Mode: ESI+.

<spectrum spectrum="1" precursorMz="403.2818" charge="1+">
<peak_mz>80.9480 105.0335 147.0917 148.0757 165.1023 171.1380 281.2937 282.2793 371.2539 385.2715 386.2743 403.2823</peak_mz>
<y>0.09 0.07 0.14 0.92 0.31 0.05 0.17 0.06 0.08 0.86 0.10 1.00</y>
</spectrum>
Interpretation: Ion formula probably C25H39O4+. A better scan would help confirm this. Elutes at 5.4 min.

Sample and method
Source given for the study: environmental samples
MS platform: Q Exactive
Preparation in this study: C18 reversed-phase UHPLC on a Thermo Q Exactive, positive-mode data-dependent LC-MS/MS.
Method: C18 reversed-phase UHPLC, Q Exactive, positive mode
Dataset: EMP 500 Metabolomics
Keywords: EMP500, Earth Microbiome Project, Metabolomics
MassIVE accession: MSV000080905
